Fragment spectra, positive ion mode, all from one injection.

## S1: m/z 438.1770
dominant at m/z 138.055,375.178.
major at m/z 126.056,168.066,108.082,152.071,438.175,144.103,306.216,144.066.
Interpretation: Best ion formula, uncertain: C21H28NO9+. This scan alone may not settle the call. (p = 0.81). tR 6.2 min.
Annotated peaks: 438.175: C21H28NO9+ (precursor) | 168.066: C8H10NO3+ | 152.071: C8H10NO2+ | 144.103: C7H14NO2+ | 144.066: C6H10NO3+ | 138.055: C7H8NO2+ | 126.056: C6H8NO2+ | 108.082: C7H10N+

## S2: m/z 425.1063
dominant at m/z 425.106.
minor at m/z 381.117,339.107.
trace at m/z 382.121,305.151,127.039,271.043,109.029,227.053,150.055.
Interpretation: Ion C17H22NaO11+, likely [M+Na]+ of C17H22O11; structure open. (p = 0.83). tR 6.1 min.
Annotated peaks: 425.106: C17H22NaO11+ (precursor) | 381.117: C16H22NaO9+ (CO2 lost) | 339.107: C14H20NaO8+ (C3H2O3 lost) | 271.043: C9H12NaO8+ | 227.053: C8H12NaO6+ | 127.039: C6H7O3+ | 109.029: C6H5O2+

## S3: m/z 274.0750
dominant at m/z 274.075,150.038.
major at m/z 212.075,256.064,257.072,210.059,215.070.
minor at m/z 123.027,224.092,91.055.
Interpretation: Candidate ion formulas, none certain: C11H16NO5S+ (score 0.89, explains 69%). If right, neutral C11H15NO5S, [M+H]+. Assuming C11H16NO5S+: main product ions: 256.064 C11H14NO4S+, 224.092 C11H14NO4+, 212.075 C10H14NO2S+, 210.059 C10H12NO2S+, 150.038 C8H8NS+, 123.027 C7H7S+, 91.055 C7H7+. Precursor loses H2O to 256.064, CH2O2 + H2O to 210.059. tR 6.2 min.

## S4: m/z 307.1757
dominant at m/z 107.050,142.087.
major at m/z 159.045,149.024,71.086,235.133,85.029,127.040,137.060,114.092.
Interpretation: Small ions: 142.087 C7H12NO2+, 114.092 C6H12NO+, 107.050 C7H7O+, 85.029 C4H5O2+. tR 6.1 min.

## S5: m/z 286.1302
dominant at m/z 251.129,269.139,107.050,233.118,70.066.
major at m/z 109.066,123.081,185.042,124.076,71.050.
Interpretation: Best ion formula, uncertain: C13H20NO6+. This scan alone may not settle the call. (p = 0.72). tR 6.2 min.
Annotated peaks: 124.076: C7H10NO+ | 123.081: C8H11O+ | 109.066: C7H9O+ | 107.050: C7H7O+ | 71.050: C4H7O+ | 70.066: C4H8N+

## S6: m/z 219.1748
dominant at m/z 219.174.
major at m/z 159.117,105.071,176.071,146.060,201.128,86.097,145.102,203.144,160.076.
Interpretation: Small ions: 159.117 C12H15+, 145.102 C11H13+, 105.071 C8H9+. tR 6.1 min.

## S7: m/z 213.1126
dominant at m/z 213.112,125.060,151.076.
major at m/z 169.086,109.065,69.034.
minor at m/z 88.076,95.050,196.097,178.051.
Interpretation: Small ions: 125.060 C7H9O2+, 109.065 C7H9O+, 95.050 C6H7O+, 88.076 C4H10NO+. tR 6.1 min.

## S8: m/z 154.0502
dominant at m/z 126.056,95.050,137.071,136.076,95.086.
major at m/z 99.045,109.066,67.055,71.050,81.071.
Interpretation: The ion is C7H8NO3+. tR 6.1 min.

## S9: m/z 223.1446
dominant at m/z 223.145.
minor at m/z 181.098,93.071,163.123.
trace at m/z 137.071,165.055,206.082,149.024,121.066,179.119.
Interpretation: Best ion formula, uncertain: C12H19N2O2+. (p = 0.86). tR 6.1 min.
Annotated peaks: 223.145: C12H19N2O2+ (precursor) | 181.098: C9H13N2O2+ (C3H6 lost) | 179.119: C10H15N2O+ (C2H4O lost) | 163.123: C10H15N2+ (C2H4O2 lost) | 137.071: C7H9N2O+ (C5H10O lost) | 121.066: C8H9O+ | 93.071: C7H9+

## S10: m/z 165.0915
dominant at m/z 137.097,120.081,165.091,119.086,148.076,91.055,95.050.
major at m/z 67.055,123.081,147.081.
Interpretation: Precursor loses H2O to 147.081, CO to 137.097, C2H2O to 123.081, CH2O2 to 119.086. Small ions: 137.097 C9H13O+, 123.081 C8H11O+, 120.081 C8H10N+, 119.086 C9H11+, 95.050 C6H7O+, 91.055 C7H7+. Possible markers: 120.081 (phenylalanine immonium), 91.055 (benzyl or tropylium). tR 6.2 min.

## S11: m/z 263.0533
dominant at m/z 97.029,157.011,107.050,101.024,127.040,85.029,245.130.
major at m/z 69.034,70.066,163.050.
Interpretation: Small ions: 127.040 C6H7O3+, 107.050 C7H7O+, 101.024 C4H5O3+, 97.029 C5H5O2+, 85.029 C4H5O2+, 69.034 C4H5O+. tR 6.2 min.

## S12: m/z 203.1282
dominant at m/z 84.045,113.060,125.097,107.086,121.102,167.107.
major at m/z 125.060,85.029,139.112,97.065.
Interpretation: The ion is C10H19O4+. (p = 1.00). tR 6.1 min.
Annotated peaks: 167.107: C10H15O2+ (2 H2O lost) | 139.112: C9H15O+ (CH2O2 + H2O lost) | 125.097: C8H13O+ (C2H6O3 lost) | 125.060: C7H9O2+ (C3H10O2 lost) | 121.102: C9H13+ (CH6O4 lost) | 113.060: C6H9O2+ (C4H10O2 lost) | 107.086: C8H11+ (C2H8O4 lost) | 97.065: C6H9O+ | 85.029: C4H5O2+

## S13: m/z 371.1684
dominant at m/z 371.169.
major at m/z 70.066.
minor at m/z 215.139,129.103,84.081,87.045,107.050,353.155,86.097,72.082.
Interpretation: Small ions: 129.103 C6H13N2O+, 107.050 C7H7O+, 87.045 C4H7O2+, 86.097 C5H12N+, 84.081 C5H10N+. Possible markers: 86.097 (leucine or isoleucine immonium), 84.081 (lysine or pipecolate immonium). tR 6.1 min.

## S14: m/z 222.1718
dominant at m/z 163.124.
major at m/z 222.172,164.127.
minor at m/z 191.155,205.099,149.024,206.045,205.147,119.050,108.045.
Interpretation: Best ion formula, uncertain: C11H20N5+. This spectrum alone may not be enough to confirm it. (p = 0.84). tR 6.1 min.
Annotated peaks: 222.172: C11H20N5+ (precursor) | 205.147: C11H17N4+ (NH3 lost) | 163.124: C10H15N2+ (CH5N3 lost)

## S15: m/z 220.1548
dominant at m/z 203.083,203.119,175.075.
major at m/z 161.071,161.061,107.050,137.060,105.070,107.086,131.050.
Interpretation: Best ion formula, uncertain: C10H22NO4+. Another ion of the same compound would help confirm this. Some main peaks are unassigned, so the spectrum may be mixed. tR 6.1 min.

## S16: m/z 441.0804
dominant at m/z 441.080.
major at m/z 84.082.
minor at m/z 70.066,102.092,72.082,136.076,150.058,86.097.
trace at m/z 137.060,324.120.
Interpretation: Small ions: 136.076 C8H10NO+, 102.092 C5H12NO+, 86.097 C5H12N+, 84.082 C5H10N+. Possible markers: 136.076 (tyrosine immonium), 86.097 (leucine or isoleucine immonium), 84.082 (lysine or pipecolate immonium). tR 6.1 min.

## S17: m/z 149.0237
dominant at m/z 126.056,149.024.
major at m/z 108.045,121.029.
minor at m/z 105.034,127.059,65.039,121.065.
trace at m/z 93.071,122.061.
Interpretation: Best ion formula, uncertain: C8H5O3+. This spectrum alone may not be enough to confirm it. Some main peaks are unassigned, so the spectrum may be mixed. tR 6.1 min.

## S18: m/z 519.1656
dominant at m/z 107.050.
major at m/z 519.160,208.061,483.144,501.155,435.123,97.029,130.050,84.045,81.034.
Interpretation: Best ion formula, uncertain: C21H31N2O11S+. (p = 0.59). tR 6.1 min.
Annotated peaks: 501.155: C21H29N2O10S+ (H2O lost) | 435.123: C20H23N2O7S+ (CH8O4 lost) | 208.061: C10H10NO4+ | 130.050: C5H8NO3+ | 107.050: C7H7O+ | 97.029: C5H5O2+ | 84.045: C4H6NO+ | 81.034: C5H5O+

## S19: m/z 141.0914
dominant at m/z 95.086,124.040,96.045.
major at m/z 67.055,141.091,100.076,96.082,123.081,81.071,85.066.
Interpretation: Ion C8H13O2+, likely [M+H]+ of C8H12O2; structure open. (p = 0.82). tR 6.1 min.
Annotated peaks: 141.091: C8H13O2+ (precursor) | 123.081: C8H11O+ (H2O lost) | 95.086: C7H11+ (CH2O2 lost) | 85.066: C5H9O+ (C3H4O lost) | 81.071: C6H9+ (C2H4O2 lost) | 67.055: C5H7+ (C3H6O2 lost)

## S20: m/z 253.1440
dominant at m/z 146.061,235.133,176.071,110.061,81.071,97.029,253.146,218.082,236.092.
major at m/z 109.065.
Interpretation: The ion is C14H21O4+. (p = 0.99). tR 6.1 min.
Annotated peaks: 253.146: C14H21O4+ (precursor) | 109.065: C7H9O+ | 97.029: C5H5O2+ | 81.071: C6H9+

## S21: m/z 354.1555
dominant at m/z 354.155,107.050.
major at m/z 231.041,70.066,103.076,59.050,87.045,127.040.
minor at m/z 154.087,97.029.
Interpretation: Best ion formula, uncertain: C17H24NO7+. (p = 0.61). tR 6.1 min.
Annotated peaks: 354.155: C17H24NO7+ (precursor) | 154.087: C8H12NO2+ | 127.040: C6H7O3+ | 107.050: C7H7O+ | 103.076: C5H11O2+ | 97.029: C5H5O2+ | 87.045: C4H7O2+ | 70.066: C4H8N+ | 59.050: C3H7O+

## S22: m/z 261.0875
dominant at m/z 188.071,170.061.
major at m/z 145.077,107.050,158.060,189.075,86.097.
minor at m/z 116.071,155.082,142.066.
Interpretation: Ion C13H13N2O4+, likely [M+H]+ of C13H12N2O4; structure open. (p = 0.83). tR 6.1 min.
Structure candidates for C13H12N2O4 [M+H]+, most likely first: 0.10 O=C(O)C1Cc2c([nH]c3ccccc23)C(C(=O)O)N1 | 0.90 other
Annotated peaks: 188.071: C11H10NO2+ (C2H3NO2 lost) | 170.061: C11H8NO+ (C2H5NO3 lost) | 158.060: C10H8NO+ | 145.077: C9H9N2+ | 142.066: C10H8N+ | 107.050: C7H7O+

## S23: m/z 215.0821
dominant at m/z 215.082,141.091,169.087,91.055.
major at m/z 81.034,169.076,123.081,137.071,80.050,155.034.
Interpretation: Best ion formula, uncertain: C12H11N2O2+. This scan alone may not settle the call. tR 6.2 min.

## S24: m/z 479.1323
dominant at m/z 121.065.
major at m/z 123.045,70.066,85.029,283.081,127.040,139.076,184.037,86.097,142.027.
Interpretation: Small ions: 127.040 C6H7O3+, 123.045 C7H7O2+, 121.065 C8H9O+, 86.097 C5H12N+, 85.029 C4H5O2+, 70.066 C4H8N+. Possible markers: 86.097 (leucine or isoleucine immonium), 70.066 (proline immonium). tR 6.1 min.

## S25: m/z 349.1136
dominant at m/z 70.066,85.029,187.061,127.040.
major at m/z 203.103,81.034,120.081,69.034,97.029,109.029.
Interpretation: Precursor loses C6H10O5 to 187.061. Small ions: 127.040 C6H7O3+, 120.081 C8H10N+, 109.029 C6H5O2+, 97.029 C5H5O2+, 85.029 C4H5O2+, 81.034 C5H5O+, 70.066 C4H8N+, 69.034 C4H5O+. Possible markers: 120.081 (phenylalanine immonium), 70.066 (proline immonium). tR 6.1 min.

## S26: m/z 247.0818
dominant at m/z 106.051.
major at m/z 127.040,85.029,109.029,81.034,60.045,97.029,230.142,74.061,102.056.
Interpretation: Precursor loses C6H10O5 to 85.029. Small ions: 127.040 C6H7O3+, 109.029 C6H5O2+, 106.051 C3H8NO3+, 102.056 C4H8NO2+, 97.029 C5H5O2+, 85.029 C4H5O2+, 81.034 C5H5O+, 74.061 C3H8NO+. tR 6.1 min.

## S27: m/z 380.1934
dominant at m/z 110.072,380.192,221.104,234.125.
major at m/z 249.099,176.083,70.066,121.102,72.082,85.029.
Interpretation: Small ions: 121.102 C9H13+, 110.072 C5H8N3+, 85.029 C4H5O2+, 72.082 C4H10N+, 70.066 C4H8N+. Possible markers: 110.072 (histidine immonium), 70.066 (proline immonium). tR 6.1 min.

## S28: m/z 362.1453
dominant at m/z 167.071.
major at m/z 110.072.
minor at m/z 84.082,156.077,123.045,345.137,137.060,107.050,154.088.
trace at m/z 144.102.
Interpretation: Ion C15H24NO9+, likely [M+NH4]+ of C15H20O9; structure open. This scan alone may not settle the call. (p = 0.87). tR 6.1 min.
Annotated peaks: 167.071: C9H11O3+ | 154.088: C8H12NO2+ | 137.060: C8H9O2+ | 123.045: C7H7O2+ | 107.050: C7H7O+

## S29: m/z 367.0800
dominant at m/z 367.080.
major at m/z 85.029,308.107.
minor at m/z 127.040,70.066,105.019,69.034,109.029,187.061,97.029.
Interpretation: Small ions: 127.040 C6H7O3+, 109.029 C6H5O2+, 105.019 C3H5O4+, 97.029 C5H5O2+, 85.029 C4H5O2+. tR 6.2 min.

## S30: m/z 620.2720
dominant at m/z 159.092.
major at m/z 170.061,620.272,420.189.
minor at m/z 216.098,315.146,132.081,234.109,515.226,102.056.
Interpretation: Small ions: 159.092 C10H11N2+, 132.081 C9H10N+, 102.056 C4H8NO2+. Possible markers: 159.092 (tryptophan immonium). tR 6.1 min.

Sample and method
Source: Cyrtopodium glutiniferum
Acquired on: Q Exactive Plus
Study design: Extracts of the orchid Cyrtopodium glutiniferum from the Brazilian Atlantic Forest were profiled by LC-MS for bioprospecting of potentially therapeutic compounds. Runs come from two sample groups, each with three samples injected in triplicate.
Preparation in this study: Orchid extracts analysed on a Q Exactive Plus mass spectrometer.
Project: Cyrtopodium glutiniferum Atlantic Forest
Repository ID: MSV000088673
